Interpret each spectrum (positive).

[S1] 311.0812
strong (>30%): 108.0447 [C6H6NO+] 156.0115 [C6H6NO2S+ (piece *S(=O)(=O)c1ccc(N)cc1)] 156.0768 [C6H10N3O2+ (piece *Nc1cc(OC)nc(OC)n1)]
medium (5-30%): 92.0499 [C6H6N+ (piece *c1ccc(N)cc1)] 154.0613 [C6H8N3O2+ (piece *Nc1cc(OC)nc(OC)n1)] 155.0684 157.0798 173.0586 218.0229 [C6H8N3O4S+ (piece *S(=O)(=O)Nc1cc(OC)nc(OC)n1)] 245.1031 311.0807 [C12H15N4O4S+ precursor]
weak (<5%): 127.0503 [C5H7N2O2+] 141.0535 230.0801
Result: [M+H]+ of C12H14N4O4S, probably Sulfadimethoxine, COc1cc(NS(=O)(=O)c2ccc(N)cc2)nc(OC)n1. Likely class: Benzene and substituted derivatives. RT 275 s.
Candidates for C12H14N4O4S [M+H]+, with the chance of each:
  79% Sulfadimethoxine, COc1cc(NS(=O)(=O)c2ccc(N)cc2)nc(OC)n1
  9% sulphamoprine, COc1cc(OC)nc(NS(=O)(=O)c2ccc(N)cc2)n1
  5% Sulfadoxine, COc1ncnc(NS(=O)(=O)c2ccc(N)cc2)c1OC
  7% something else

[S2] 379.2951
strong (>30%): 147.0807 [C10H11O+] 175.0749 245.1903 [C17H25O+] 273.1849 344.2596 [C22H34NO2+ loss of H2O + NH3] 361.2850 362.2902
medium (5-30%): 135.0800 [C9H11O+] 151.0758 [C9H11O2+] 157.1024 [C12H13+] 163.0760 [C10H11O2+] 255.1769 290.2108 345.2620
Result: Tentative composition C22H39N2O3+. RT 329 s.

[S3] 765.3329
strong (>30%): 167.0703 [C9H11O3+]
medium (5-30%): 168.0740 193.0857 [C11H13O3+] 211.0966 [C11H15O4+]
weak (<5%): 212.1004
Result: Tentative composition C38H53O16+. RT 308 s.

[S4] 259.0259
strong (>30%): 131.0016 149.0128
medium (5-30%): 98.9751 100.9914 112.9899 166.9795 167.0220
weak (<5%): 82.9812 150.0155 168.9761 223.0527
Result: Likely metal adduct ion. RT 340 s.

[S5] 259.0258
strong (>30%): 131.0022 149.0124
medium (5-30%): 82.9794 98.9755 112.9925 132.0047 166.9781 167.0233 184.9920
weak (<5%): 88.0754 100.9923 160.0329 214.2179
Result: Likely metal adduct ion. RT 318 s.

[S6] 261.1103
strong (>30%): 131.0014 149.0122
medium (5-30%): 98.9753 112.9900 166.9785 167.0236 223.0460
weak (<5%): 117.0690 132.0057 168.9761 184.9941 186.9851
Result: Reads as calcium adduct ion (CaC7H22N2O4Na+). RT 315 s.

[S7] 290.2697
strong (>30%): 88.0766 [C4H10NO+] 242.2482 [C15H32NO+ loss of CH4O2] 290.2671 [C16H36NO3+ precursor]
medium (5-30%): 74.0617 118.0855 243.2480 272.2602 [C16H34NO2+ loss of H2O]
weak (<5%): 89.0736 149.0113
Result: Likely formula C16H35NO3 ([M+H]+, ion C16H36NO3+). Likely class: Organonitrogen compounds. RT 359 s.
Candidates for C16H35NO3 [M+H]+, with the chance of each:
  46% N,N-bis(2-hydroxyethyl)dodecan-1-amine oxide, CCCCCCCCCCCC[N+]([O-])(CCO)CCO
  54% something else

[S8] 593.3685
strong (>30%): 253.1954 [C19H25+] 271.2063 [C19H27O+] 413.3053 [C27H41O3+] 431.3156
medium (5-30%): 254.1982 272.2092 355.2633 [C24H35O2+] 414.3083 432.3184
weak (<5%): 157.1014 [C12H13+] 159.1153 175.1120 356.2664 395.2968 [C27H39O2+]
Result: Tentatively CC1C2C(CC3C4CC=C5CC(O)CCC5(C)C4CCC32C)OC12CCC(C)(COC1OC(CO)C(O)C(O)C1O)O2 or a related isomer (C33H52O9, [M+H]+). Likely class: Steroids and steroid derivatives. RT 303 s.

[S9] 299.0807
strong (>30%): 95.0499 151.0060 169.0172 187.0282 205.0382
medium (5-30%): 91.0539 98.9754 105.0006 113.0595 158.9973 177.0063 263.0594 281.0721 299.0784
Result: Reads as calcium adduct ion (CaC12H19O6+). RT 237 s.

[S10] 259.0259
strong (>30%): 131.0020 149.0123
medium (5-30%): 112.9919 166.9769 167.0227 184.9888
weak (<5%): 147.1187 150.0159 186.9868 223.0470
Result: Likely metal adduct ion. RT 371 s.

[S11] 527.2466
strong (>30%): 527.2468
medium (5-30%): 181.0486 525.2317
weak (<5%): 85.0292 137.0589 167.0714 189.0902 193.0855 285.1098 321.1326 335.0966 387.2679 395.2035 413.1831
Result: Tentative composition C24H40NaO11+. RT 248 s.

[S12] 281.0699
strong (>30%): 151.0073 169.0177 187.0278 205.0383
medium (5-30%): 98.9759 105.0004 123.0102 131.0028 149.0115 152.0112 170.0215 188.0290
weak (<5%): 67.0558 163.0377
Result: Reads as calcium adduct ion (CaC12H17O5+). RT 237 s.

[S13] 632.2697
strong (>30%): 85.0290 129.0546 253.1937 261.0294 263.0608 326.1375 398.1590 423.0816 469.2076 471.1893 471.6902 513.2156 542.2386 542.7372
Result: Low-mass fragments fit 129.0546 C6H9O3+, 85.0290 C4H5O2+. No confident formula. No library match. RT 302 s.

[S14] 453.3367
strong (>30%): 119.0851 [C9H11+] 133.1015 [C10H13+] 159.1164 [C12H15+] 189.1635 [C14H21+] 201.1636 [C15H21+] 215.1812 219.1765 407.3268
medium (5-30%): 109.1012 [C8H13+] 135.1158 145.1012 [C11H13+] 173.1325 [C13H17+] 191.1786 213.1668
Result: Tentatively C=C(C)C1CCC2(C(=O)O)CCC3(C)C(CCC4C5(C)CCC(=O)C(C)(C)C5C(O)CC43C)C12 or a related isomer (C30H46O4, [M+H-H2O]+). A better scan would help confirm this. RT 374 s.
Candidates, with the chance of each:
  31% C=C(C)C1CCC2(C(=O)O)CCC3(C)C(CCC4C5(C)CCC(=O)C(C)(C)C5C(O)CC43C)C12 as [M+H-H2O]+
  3% CC(C)C1C2CC3(CCC4(C)C(=CCC5C6(C)CCC(=O)C(C)(C)C6CCC54C)C13)C(=O)O2 as [M+H]+
  66% something else

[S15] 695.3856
strong (>30%): 261.2213 [C18H29O+] 353.2679
medium (5-30%): 109.1021 [C8H13+] 135.1178 [C10H15+] 137.1322 [C10H17+] 147.1164 [C11H15+] 149.1324 [C11H17+] 163.1479 [C12H19+] 173.1319 187.1480 [C14H19+] 243.2119 [C18H27+] 262.2256 335.2586 [C21H35O3+] 354.2716
Result: Tentative composition C33H59O15+. RT 342 s.

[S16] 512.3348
strong (>30%): 184.0734 [C5H15NO4P+]
medium (5-30%): 86.0963 [C5H12N+] 104.1072 [C5H14NO+] 494.3280 512.3344 [C24H51NO8P+ precursor]
weak (<5%): 125.0020 185.0774 258.1105 [C8H21NO6P+]
Result: Tentatively the lipid LPC 16:0;O (C24H50NO8P, [M+H]+). RT 360 s.

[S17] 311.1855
strong (>30%): 209.1177 [C12H17O3+]
medium (5-30%): 111.0443 [C6H7O2+] 131.0029 153.0543 [C8H9O3+] 210.1198 237.1123 [C13H17O4+ loss of C4H10O]
weak (<5%): 95.0863 [C7H11+] 181.0483 181.1241
Result: Likely formula C17H26O5 ([M+H]+, ion C17H27O5+). RT 365 s.

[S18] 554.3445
strong (>30%): 184.0731 [C5H15NO4P+]
medium (5-30%): 86.0963 [C5H12N+] 104.1075 [C5H14NO+] 125.0005 [C2H6O4P+] 177.0545 [C10H9O3+] 185.0755 536.3312 554.3447 [C26H53NO9P+ precursor]
weak (<5%): 107.0847 370.8856 518.3261
Result: Likely formula C26H52NO9P ([M+H]+, ion C26H53NO9P+). Likely class: Glycerophospholipids. RT 325 s.
Candidates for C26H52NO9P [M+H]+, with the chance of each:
  9% CC(=O)OC(COCCCCCCCCCCCCCCCC(=O)O)COP(=O)([O-])OCC[N+](C)(C)C
  91% something else

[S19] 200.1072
strong (>30%): 109.0524 [C6H7NO+•]
medium (5-30%): 80.0503 [C5H6N+] 106.0645 107.0729 108.0448 [C6H6NO+ loss of C7H8] 110.0557 185.0825 200.1073 [C13H14NO+ precursor]
Result: Tentatively 3-(4-methylanilino)phenol, Cc1ccc(Nc2cccc(O)c2)cc1 or a related isomer (C13H13NO, [M+H]+). Likely class: Benzene and substituted derivatives. RT 346 s.

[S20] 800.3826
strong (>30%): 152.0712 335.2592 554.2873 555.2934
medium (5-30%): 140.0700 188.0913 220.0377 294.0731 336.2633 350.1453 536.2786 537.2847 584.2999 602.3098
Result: Low-mass fragments fit 152.0712 C8H10NO2+. No confident formula. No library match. RT 378 s.

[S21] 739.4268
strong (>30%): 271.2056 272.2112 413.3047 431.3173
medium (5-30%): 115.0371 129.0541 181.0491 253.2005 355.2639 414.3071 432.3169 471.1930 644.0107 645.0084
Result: Tentatively CC1OC(OC2C(OC3CCC4(C)C(=CCC5C4CCC4(C)C5CC5OC6(CCC(CO)CO6)C(C)C54)C3)OC(CO)C(O)C2O)C(O)C(O)C1O or a related isomer (C39H62O13, [M+H]+). RT 302 s.

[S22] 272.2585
strong (>30%): 254.2483 [C16H32NO+ loss of H2O]
medium (5-30%): 86.0606 [C4H8NO+] 100.0763 [C5H10NO+] 255.2509 256.2616 272.2570 [C16H34NO2+ precursor]
weak (<5%): 70.0659 88.0772 104.0726 106.0860 [C4H12NO2+] 212.2381
Result: Likely formula C16H33NO2 ([M+H]+, ion C16H34NO2+). RT 362 s.
Candidates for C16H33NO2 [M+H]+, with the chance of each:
  11% CCCCCCCCCCCCN1CCOC(O)C1 (in silico)
  89% something else

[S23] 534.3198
strong (>30%): 184.0733 [C5H15NO4P+]
medium (5-30%): 86.0962 [C5H12N+] 104.1080 [C5H14NO+] 500.3126 518.3233
weak (<5%): 125.0025 166.0660 185.0806 [C9H13O4+] 258.1107 534.3156 [C26H49NO8P+ precursor]
Result: Tentatively the lipid PC 18:2 (C26H48NO8P, [M+H]+). RT 362 s.

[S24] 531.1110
strong (>30%): 368.0512 [C17H13NaO8+•] 369.0569 531.1096 [C23H24NaO13+ precursor]
medium (5-30%): 185.0424 [C6H10NaO5+] 347.0751 [C15H16NaO8+] 370.0605 421.0426 [C18H13O12+] 439.0578
weak (<5%): 103.0383 109.0284 371.0723 385.0280 403.0318 [C18H11O11+] 422.0511
Result: Likely formula C23H24O13 ([M+Na]+, ion C23H24NaO13+). Likely class: Flavonoids. Another ion of the same compound would help confirm this. RT 256 s.

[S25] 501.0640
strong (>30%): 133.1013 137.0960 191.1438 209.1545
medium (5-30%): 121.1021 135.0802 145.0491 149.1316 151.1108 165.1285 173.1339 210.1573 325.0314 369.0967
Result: The ion is C21H18NaO13+. A better scan would help confirm this. RT 242 s.

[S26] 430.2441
strong (>30%): 159.0651 [C7H11O4+ (piece *CCOC(=O)CCC(=O)OC)] 216.1232 [C10H18NO4+]
medium (5-30%): 115.0387 [C5H7O3+ (piece *C(=O)CCC(=O)OC)] 123.1171 [C9H15+] 217.1259 242.1382 430.2430 [C21H36NO8+ precursor]
weak (<5%): 84.0811 99.0444 [C5H7O2+] 102.0917 [C5H12NO+] 176.0923 181.0507
Result: [M+H]+ of C21H35NO8, probably COC(=O)CCC(=O)OCCN1C(C)(C)CC(OC(=O)CCC(=O)OC)CC1(C)C. Likely class: Carboxylic acids and derivatives. RT 248 s.
Candidates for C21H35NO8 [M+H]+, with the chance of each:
  78% COC(=O)CCC(=O)OCCN1C(C)(C)CC(OC(=O)CCC(=O)OC)CC1(C)C
  22% something else

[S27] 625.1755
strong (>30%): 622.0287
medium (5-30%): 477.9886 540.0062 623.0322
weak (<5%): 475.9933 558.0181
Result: The ion is C28H33O16+. Some main peaks are unassigned, so the spectrum may be mixed. RT 252 s.

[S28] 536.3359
strong (>30%): 184.0736 [C5H15NO4P+]
medium (5-30%): 104.1075 [C5H14NO+] 125.0001 [C2H6O4P+] 185.0768 518.3229 536.3340 [C26H51NO8P+ precursor]
Result: Tentatively the lipid LPC 18:2;O (C26H50NO8P, [M+H]+). RT 345 s.

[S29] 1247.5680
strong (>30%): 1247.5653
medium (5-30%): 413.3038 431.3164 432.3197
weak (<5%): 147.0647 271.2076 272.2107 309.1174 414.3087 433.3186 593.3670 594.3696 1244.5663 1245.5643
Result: [M+Na]+ of C57H92O28; probably CC1OC(OC2C(CO)OC(OC3CCC4(C)C(=CCC5C4CCC4(C)C5CC5OC6(CCC(C)(COC7OC(CO)C(O)C(O)C7O)O6)C(C)C54)C3)C(OC3OC(CO)C(O)C(OC4OC(CO)C(O)C(O)C4O)C3O)C2O)C(O)C(O)C1O or a near isomer. RT 302 s.

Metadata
Source given for the study: food metagenome
Acquired on: maXis
Preparation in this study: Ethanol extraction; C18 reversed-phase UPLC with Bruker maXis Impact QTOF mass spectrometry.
Method: C18 RP-UPLC, Bruker maXis Impact QTOF
Extract: ethanol
Material: food
Study: ONR - Human Diet - QTOF
Accession: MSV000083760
